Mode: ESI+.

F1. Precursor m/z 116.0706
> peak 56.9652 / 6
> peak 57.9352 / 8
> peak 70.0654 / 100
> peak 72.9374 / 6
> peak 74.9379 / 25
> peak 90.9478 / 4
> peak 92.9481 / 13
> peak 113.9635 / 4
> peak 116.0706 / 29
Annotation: Neutral losses: CH2O2 to 70.0654. [M+H]+ of C5H9NO2, probably Proline, O=C(O)C1CCCN1. Likely class: Carboxylic acids and derivatives. This scan alone may not settle the call. Confidence 0.76. RT 0.6 min.
Possible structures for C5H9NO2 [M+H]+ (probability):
Proline, O=C(O)C1CCCN1, p=0.76
not listed, p=0.24

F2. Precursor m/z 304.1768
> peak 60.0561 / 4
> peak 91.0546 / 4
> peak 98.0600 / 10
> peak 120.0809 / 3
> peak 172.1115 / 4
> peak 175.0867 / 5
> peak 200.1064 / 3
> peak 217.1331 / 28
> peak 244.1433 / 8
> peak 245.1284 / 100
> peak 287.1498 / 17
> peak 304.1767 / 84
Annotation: Neutral losses: NH3 to 287.1498. Main product ions: 287.1498 C15H19N4O2+, 245.1284 C14H17N2O2+, 217.1331 C13H17N2O+. [M+H]+ of C15H21N5O2; probably N=C(N)NCCCC1NC(=O)C(Cc2ccccc2)NC1=O or a near isomer. Likely class: Carboxylic acids and derivatives. Confidence 0.74. RT 0.7 min.
Possible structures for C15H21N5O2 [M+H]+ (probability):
N=C(N)NCCCC1NC(=O)C(Cc2ccccc2)NC1=O, p=0.74
not listed, p=0.26

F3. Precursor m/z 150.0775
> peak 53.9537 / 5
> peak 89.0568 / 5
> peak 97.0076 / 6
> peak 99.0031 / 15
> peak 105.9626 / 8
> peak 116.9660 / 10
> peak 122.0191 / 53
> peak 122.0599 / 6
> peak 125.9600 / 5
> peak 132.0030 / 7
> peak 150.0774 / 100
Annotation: Best ion formula, uncertain: C6H8N5+. May be an in-source fragment. RT 0.7 min.

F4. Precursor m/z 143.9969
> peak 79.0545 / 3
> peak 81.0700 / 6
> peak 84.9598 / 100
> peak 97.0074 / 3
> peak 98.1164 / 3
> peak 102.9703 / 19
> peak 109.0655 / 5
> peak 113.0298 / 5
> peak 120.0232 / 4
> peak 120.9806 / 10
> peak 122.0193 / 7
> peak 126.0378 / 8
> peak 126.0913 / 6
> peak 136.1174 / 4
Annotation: Likely inorganic or metal-containing ion. Confidence 0.80. RT 0.7 min.

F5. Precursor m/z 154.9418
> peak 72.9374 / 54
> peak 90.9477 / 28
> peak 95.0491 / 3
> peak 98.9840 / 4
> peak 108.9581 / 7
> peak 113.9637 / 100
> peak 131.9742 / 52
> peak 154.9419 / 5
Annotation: Likely inorganic or metal-containing ion. Confidence 0.80. RT 0.7 min.

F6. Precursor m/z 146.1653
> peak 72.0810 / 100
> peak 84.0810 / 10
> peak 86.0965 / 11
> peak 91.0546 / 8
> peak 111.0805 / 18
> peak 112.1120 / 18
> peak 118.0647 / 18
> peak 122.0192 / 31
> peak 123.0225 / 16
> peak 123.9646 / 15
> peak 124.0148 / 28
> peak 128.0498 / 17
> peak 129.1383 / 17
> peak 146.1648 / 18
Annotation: Neutral losses: NH3 to 129.1383. [M+H]+ of C7H19N3; best candidate, uncertain: spermidine, NCCCCNCCCN. RT 0.7 min.

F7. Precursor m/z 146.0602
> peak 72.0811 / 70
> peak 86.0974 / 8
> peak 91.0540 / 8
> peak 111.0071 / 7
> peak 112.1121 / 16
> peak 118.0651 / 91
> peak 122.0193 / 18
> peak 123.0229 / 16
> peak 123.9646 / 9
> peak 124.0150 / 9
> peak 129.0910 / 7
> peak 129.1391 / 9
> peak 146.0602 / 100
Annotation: Neutral losses: CO to 118.0651. Composition C9H8NO+; not identified further. This scan alone may not settle the call. RT 0.8 min.

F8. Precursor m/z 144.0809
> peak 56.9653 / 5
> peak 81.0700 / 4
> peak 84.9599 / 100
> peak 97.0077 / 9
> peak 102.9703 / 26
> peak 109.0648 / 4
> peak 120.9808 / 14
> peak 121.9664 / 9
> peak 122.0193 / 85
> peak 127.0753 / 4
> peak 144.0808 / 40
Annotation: Best ion formula, uncertain: C10H10N+. This scan alone may not settle the call. Some main peaks are unassigned, so the spectrum may be mixed. RT 0.8 min.

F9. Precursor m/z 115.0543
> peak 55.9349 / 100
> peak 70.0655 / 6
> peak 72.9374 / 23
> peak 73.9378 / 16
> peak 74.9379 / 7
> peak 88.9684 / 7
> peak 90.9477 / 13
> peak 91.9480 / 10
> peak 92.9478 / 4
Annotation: Likely inorganic or metal-containing ion. Confidence 0.80. RT 0.8 min.

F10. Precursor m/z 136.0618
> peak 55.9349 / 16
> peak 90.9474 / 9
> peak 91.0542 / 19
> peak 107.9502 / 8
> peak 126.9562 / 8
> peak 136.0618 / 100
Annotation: Best ion formula, uncertain: C5H6N5+. RT 0.9 min.

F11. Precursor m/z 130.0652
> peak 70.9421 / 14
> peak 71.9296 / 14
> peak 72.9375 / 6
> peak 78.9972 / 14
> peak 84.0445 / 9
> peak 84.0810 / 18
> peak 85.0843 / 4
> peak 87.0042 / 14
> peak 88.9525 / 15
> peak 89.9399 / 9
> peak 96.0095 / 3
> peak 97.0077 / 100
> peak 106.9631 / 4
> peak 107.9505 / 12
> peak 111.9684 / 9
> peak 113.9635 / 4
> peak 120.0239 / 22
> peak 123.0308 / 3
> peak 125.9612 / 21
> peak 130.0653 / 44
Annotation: Best ion formula, uncertain: C9H8N+. Some main peaks are unassigned, so the spectrum may be mixed. RT 0.9 min.

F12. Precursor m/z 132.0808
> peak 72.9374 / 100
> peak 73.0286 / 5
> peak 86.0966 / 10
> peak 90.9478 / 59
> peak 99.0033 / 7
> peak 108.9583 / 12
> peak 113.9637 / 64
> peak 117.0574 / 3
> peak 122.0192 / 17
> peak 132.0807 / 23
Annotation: Best ion formula, uncertain: C9H10N+. Some main peaks are unassigned, so the spectrum may be mixed. RT 0.9 min.

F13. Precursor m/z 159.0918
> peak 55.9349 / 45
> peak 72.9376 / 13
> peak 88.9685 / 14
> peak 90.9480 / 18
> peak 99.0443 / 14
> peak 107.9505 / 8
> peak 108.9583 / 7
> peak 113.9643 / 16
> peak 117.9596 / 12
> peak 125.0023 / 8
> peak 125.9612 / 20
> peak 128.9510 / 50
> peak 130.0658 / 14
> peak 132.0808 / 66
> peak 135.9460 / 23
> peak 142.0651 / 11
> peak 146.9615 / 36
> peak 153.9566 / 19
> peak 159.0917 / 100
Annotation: Likely inorganic or metal-containing ion. Confidence 0.80. RT 0.9 min.

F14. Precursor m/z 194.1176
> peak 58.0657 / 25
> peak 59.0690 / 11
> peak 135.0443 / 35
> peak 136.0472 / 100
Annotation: Neutral losses: C3H9N to 135.0443. Likely formula C11H15NO2 ([M+H]+, ion C11H16NO2+). Some main peaks are unassigned, so the spectrum may be mixed. RT 0.9 min.

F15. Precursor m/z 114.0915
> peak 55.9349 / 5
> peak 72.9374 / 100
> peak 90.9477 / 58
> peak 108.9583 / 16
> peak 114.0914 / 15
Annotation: Best ion formula, uncertain: C6H12NO+. Some main peaks are unassigned, so the spectrum may be mixed. RT 0.9 min.

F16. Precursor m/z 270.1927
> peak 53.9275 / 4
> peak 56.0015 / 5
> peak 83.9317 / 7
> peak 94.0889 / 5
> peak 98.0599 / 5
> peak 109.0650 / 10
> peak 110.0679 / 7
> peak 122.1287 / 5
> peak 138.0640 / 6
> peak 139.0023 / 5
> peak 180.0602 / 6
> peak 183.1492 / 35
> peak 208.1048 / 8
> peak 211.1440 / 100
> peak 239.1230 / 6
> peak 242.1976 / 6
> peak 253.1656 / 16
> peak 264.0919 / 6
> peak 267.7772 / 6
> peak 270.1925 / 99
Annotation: Neutral losses: NH3 to 253.1656. Best ion formula, uncertain: C12H24N5O2+. Likely class: Carboxylic acids and derivatives. This scan alone may not settle the call. Confidence 0.81. RT 0.9 min.
Possible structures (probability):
cyclo(L-Leu-Arg), CC(C)CC1NC(=O)C(CCCNC(=N)N)NC1=O as [M+H]+, p=0.06
CCC(C)C(NC(=O)C(N)CCCN=C(N)N)C(=O)O as [M+H-H2O]+, p=0.04
not listed, p=0.90

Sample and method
Source given for the study: environmental samples
MS platform: Q Exactive
Method: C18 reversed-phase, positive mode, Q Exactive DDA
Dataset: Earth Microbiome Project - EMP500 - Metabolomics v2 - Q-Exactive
